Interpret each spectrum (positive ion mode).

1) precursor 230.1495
230.150 / 1.00 (C10H20N3O3+ precursor)
60.056 / 0.68
212.139 / 0.22 (C10H18N3O2+ loss of H2O)
130.123 / 0.11 (C7H16NO+)
85.065 / 0.09 (C5H9O+)
194.128 / 0.09 (C10H16N3O+ loss of 2 H2O)
158.057 / 0.08
124.020 / 0.06
149.037 / 0.06
67.039 / 0.06
135.114 / 0.06 (C5H15N2O2+ loss of C5H5NO)
106.116 / 0.05
Result: Tentative composition C10H20N3O3+. Estimated probability 0.71. RT = 0.8 min

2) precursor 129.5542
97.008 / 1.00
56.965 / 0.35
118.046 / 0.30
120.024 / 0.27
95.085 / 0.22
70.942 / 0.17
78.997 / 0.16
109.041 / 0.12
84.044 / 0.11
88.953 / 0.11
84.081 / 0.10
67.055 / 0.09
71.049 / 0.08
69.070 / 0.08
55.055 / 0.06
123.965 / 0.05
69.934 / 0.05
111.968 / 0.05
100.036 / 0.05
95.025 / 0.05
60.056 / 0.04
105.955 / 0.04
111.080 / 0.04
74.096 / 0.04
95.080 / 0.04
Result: No confident formula. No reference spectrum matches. RT = 0.9 min

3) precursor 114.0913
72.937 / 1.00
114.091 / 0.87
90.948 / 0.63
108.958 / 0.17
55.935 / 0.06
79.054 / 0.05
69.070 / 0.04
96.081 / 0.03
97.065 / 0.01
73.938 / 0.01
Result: Tentative composition C6H12NO+. Some main peaks are unassigned, so the spectrum may be mixed. RT = 0.9 min

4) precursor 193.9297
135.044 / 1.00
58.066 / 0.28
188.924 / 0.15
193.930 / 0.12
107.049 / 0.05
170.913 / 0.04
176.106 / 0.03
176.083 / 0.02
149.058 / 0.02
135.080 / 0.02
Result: No confident formula. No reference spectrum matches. RT = 0.9 min

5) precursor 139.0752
116.966 / 1.00
97.065 / 0.73 (C6H9O+ loss of C2H2O)
139.075 / 0.66 (C8H11O2+ precursor)
93.070 / 0.43 (C7H9+ loss of CH2O2)
79.054 / 0.27 (C6H7+ loss of C2H4O2)
121.065 / 0.26 (C8H9O+ loss of H2O)
98.984 / 0.23
113.964 / 0.23
56.965 / 0.22
72.937 / 0.18
115.970 / 0.17
80.945 / 0.15
95.086 / 0.15 (C7H11+ loss of CO2)
95.049 / 0.13 (C6H7O+ loss of C2H4O)
55.018 / 0.12 (C3H3O+ loss of C5H8O)
111.044 / 0.12 (C6H7O2+ loss of C2H4)
83.049 / 0.12 (C5H7O+ loss of C3H4O)
131.974 / 0.11
111.080 / 0.10 (C7H11O+ loss of CO)
91.054 / 0.10 (C7H7+ loss of CH4O2)
81.070 / 0.09 (C6H9+ loss of C2H2O2)
121.101 / 0.08
90.948 / 0.08
55.055 / 0.07 (C4H7+ loss of C4H4O2)
69.070 / 0.07 (C5H9+ loss of C3H2O2)
56.943 / 0.07
98.956 / 0.06
74.097 / 0.06
67.054 / 0.06 (C5H7+ loss of C3H4O2)
111.969 / 0.06
121.028 / 0.05
69.034 / 0.04 (C4H5O+ loss of C4H6O)
86.047 / 0.04
Result: Ion formula C8H11O2+; adduct and structure open. Estimated probability 0.98. RT = 0.9 min

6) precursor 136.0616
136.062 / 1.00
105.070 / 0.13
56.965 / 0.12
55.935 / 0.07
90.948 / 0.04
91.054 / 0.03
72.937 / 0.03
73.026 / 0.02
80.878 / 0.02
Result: Ion formula C5H6N5+; adduct and structure open. A better scan would help confirm this. RT = 0.9 min

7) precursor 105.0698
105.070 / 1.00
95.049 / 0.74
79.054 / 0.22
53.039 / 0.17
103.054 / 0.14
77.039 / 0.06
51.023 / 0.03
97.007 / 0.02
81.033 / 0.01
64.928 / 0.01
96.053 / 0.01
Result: Ion formula C8H9+; adduct and structure open. May be an in-source fragment. RT = 0.8 min

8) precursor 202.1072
102.091 / 1.00 (C5H12NO+)
62.060 / 0.33 (C2H8NO+)
60.056 / 0.27
178.969 / 0.10
125.096 / 0.09 (C8H13O+ loss of CH3NO3)
184.144 / 0.07
146.117 / 0.06 (C7H16NO2+ loss of C2O2)
Result: Tentative composition C9H16NO4+. Estimated probability 0.58. RT = 0.9 min

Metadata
Source given for the study: environmental samples
MS platform: Q Exactive
Preparation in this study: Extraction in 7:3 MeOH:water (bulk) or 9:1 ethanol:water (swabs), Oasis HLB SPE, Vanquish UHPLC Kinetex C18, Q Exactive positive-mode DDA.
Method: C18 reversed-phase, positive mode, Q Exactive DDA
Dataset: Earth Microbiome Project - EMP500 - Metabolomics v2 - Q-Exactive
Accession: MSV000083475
